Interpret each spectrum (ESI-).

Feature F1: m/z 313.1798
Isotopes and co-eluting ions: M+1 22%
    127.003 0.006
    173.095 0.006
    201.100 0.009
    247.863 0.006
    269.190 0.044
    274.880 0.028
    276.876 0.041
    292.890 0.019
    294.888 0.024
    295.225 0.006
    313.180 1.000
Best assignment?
Mass differences fit CO2 to 269.190. Formula: undetermined. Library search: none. RT = 0.7 min CE 30.

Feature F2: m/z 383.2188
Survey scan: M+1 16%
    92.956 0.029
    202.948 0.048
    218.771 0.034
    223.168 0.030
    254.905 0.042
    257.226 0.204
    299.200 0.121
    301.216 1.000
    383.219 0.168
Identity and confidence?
Best ion formula, uncertain: C24H31O4-. Estimated probability 0.71. RT = 1.4 min CE 30.
Fragment ions: 383.219 = C24H31O4- precursor; 301.216 = C20H29O2- (loss of C4H2O2); 299.200 = C20H27O2- (loss of C4H4O2)

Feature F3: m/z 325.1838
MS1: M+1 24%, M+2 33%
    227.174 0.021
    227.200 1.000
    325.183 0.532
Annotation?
Best ion formula, uncertain: C18H29O3S-. Estimated probability 0.54. RT = 1.5 min CE 30.
Candidates for C18H30O3S [M-H]-, with the chance of each: 2-dodecylbenzenesulfonic acid, CCCCCCCCCCCCc1ccccc1S(=O)(=O)O (0.31); something else (0.69)
Fragment ions: 325.183 = C18H29O3S- precursor; 227.200 = C14H27O2- (loss of C4H2OS)

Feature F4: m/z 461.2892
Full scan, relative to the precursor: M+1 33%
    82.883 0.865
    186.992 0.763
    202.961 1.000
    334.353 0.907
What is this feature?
Best ion formula, uncertain: C27H41O6-. Much of the strong signal is not assigned to this ion. RT = 2.0 min CE 30.

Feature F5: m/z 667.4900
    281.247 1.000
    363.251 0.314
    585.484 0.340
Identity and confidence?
Candidate ion formulas, none certain: C42H67O6- (score 0.10, explains 91%). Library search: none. RT = 2.6 min CE 30.

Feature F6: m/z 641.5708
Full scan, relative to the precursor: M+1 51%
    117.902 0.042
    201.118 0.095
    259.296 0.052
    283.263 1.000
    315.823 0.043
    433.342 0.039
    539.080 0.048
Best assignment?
Best ion formula, uncertain: C39H77O6-. RT = 3.2 min CE 30.
Fragment ions: 283.263 = C18H35O2-

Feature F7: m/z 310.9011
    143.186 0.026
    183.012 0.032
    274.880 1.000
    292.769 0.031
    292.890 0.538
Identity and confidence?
Reads as inorganic or metal-containing ion. Estimated probability 0.65. RT = 3.9 min CE 30.

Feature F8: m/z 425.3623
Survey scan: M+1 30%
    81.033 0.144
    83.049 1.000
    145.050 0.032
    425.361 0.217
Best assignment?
Likely formula C26H50O4 ([M-H]-, ion C26H49O4-). Much of the strong signal is not assigned to this ion. RT = 4.1 min CE 30.

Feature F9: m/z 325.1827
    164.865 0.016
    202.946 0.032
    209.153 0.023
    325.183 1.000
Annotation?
Best ion formula, uncertain: C18H29O3S-. RT = 5.1 min CE 30.

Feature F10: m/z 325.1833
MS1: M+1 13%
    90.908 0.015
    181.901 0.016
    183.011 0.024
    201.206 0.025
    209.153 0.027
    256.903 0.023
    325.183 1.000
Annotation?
Best ion formula, uncertain: C18H29O3S-. RT = 5.4 min CE 30.

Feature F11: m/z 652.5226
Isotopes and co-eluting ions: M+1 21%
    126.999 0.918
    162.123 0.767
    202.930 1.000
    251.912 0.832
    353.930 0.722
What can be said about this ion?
Reads as inorganic or metal-containing ion. Estimated probability 0.65. RT = 6.5 min CE 30.

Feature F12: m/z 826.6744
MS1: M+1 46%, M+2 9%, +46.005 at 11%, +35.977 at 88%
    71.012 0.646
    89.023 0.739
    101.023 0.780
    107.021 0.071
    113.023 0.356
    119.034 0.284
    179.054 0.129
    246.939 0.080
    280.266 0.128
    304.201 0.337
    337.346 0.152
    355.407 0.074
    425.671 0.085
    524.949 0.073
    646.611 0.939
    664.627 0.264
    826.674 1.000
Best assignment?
Lipid HexCer 42:1;O3 (C48H93NO9, [M-H]-); chains and positions are not fixed. RT = 7.5 min CE 30.

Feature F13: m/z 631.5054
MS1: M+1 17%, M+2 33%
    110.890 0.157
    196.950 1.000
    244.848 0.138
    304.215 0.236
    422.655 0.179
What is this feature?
Reads as inorganic or metal-containing ion. Estimated probability 0.65. RT = 7.6 min CE 30.

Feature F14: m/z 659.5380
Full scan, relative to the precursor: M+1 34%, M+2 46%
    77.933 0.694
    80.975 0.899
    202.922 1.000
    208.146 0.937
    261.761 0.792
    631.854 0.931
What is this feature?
Reads as inorganic or metal-containing ion. Estimated probability 0.65. RT = 8.2 min CE 30.

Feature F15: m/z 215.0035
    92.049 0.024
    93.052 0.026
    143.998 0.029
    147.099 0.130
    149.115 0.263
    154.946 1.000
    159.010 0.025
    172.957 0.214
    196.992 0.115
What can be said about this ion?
Candidate ion formulas, none certain: C10H9Cl2O- (score 0.25, explains 34%). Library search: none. The spectrum may be mixed. RT = 9.8 min CE 30.

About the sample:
Acquired on: Thermo Q Exactive Plus Orbitrap
Method: CSH, negative mode
Run type: pooled QC
Run details: material: Jejunum
Dataset: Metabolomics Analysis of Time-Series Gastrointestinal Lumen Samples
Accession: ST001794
